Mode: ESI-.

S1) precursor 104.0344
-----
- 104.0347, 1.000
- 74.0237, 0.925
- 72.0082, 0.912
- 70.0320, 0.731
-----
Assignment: Neutral losses: CH2O to 74.0237, CH4O to 72.0082. Ion C3H6NO3-, likely [M-H]- of C3H7NO3; structure open. (p = 0.80). Retention time: 3.1 min. Energy setting: 57.
Structure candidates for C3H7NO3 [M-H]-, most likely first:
SERINE, NC(CO)C(=O)O (0.48)
2,3-dihydroxypropanamide, NC(=O)C(O)CO (0.09)
other (0.43)

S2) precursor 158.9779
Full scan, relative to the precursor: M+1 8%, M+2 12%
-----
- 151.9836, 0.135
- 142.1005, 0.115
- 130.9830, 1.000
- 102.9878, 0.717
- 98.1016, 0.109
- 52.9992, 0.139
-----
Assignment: Likely magnesium adduct ion: MgC3H3O6-. A better scan would help confirm this. (p = 0.84). Retention time: 3.1 min. Energy setting: 57.

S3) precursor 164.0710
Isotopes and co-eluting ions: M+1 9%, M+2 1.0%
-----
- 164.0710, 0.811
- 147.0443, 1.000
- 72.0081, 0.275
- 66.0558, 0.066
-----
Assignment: Neutral losses: NH3 to 147.0443. Ion C9H10NO2-, likely [M-H]- of C9H11NO2; structure open. (p = 0.84). Retention time: 3.2 min. Energy setting: 57.
Structure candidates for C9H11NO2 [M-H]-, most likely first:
Phenylalanine, NC(Cc1ccccc1)C(=O)O (0.30)
other (0.70)

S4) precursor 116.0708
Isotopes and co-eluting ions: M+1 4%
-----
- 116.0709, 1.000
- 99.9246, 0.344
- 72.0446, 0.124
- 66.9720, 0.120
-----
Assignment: The ion is C5H10NO2-. A better scan would help confirm this. Retention time: 3.2 min. Energy setting: 57.

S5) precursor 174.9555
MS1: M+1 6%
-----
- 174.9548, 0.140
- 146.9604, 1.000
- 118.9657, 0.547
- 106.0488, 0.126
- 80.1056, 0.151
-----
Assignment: Reads as inorganic or metal-containing ion. A better scan would help confirm this. (p = 0.78). Retention time: 3.2 min. Energy setting: 57.

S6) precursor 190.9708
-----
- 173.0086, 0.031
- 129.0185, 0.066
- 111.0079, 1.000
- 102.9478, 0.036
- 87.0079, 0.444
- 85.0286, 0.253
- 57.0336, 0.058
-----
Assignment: No confident formula. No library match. The spectrum may be mixed. Retention time: 3.2 min. Energy setting: 57.

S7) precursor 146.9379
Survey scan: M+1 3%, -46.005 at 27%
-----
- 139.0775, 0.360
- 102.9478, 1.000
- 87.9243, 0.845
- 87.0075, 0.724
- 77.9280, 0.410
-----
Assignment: Reads as inorganic or metal-containing ion. (p = 0.65). Retention time: 3.2 min. Energy setting: 57.

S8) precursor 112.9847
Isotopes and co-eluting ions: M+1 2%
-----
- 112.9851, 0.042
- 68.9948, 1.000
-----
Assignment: Neutral losses: CO2 to 68.9948. [M-H]- of C2HF3O2; best candidate, uncertain: Trifluoroacetic acid, O=C(O)C(F)(F)F. (p = 0.60). Retention time: 3.2 min. Energy setting: 57.
Structure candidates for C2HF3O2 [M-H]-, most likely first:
Trifluoroacetic acid, O=C(O)C(F)(F)F (0.60)
other (0.40)

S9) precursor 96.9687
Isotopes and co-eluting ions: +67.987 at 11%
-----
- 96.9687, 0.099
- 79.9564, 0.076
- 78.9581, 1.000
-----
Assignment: Neutral losses: H2O to 78.9581. Best ion formula, uncertain: CH2ClO3-. A better scan would help confirm this. (p = 0.79). Retention time: 3.2 min. Energy setting: 57.

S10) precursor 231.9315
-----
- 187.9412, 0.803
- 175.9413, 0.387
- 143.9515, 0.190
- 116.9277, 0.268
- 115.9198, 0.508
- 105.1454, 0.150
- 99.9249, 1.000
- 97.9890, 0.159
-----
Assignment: Reads as inorganic or metal-containing ion. (p = 0.80). Retention time: 3.2 min. Energy setting: 57.

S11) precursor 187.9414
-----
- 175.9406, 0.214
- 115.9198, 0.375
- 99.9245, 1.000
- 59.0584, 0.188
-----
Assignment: Reads as inorganic or metal-containing ion. (p = 0.80). Retention time: 3.2 min. Energy setting: 57.

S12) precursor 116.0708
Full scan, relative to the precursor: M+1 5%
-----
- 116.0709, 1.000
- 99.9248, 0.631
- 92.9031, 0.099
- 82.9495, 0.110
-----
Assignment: Best ion formula, uncertain: C5H10NO2-. Retention time: 3.2 min. Energy setting: 57.

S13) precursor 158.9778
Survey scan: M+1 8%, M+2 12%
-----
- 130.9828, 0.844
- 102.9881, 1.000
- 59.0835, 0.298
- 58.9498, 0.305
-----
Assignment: Likely magnesium adduct ion: MgC3H3O6-. A better scan would help confirm this. (p = 0.84). Retention time: 3.2 min. Energy setting: 57.

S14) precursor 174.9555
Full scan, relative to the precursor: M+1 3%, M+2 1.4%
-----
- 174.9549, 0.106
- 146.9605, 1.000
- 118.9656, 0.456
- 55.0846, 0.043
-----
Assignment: Reads as inorganic or metal-containing ion. A better scan would help confirm this. (p = 0.78). Retention time: 3.2 min. Energy setting: 57.

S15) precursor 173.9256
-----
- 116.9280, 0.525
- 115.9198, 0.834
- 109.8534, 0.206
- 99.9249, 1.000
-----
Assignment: Reads as metal adduct ion. (p = 0.86). Retention time: 3.2 min. Energy setting: 57.

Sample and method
Acquired on: Thermo Q Exactive HF hybrid Orbitrap
Run details: material: bacterial growth medium; dose: 20 µM; medium: Brain Heart Infusion; run type: medium control; treatment: Nadolol; sample source: bacterial growth media
Study: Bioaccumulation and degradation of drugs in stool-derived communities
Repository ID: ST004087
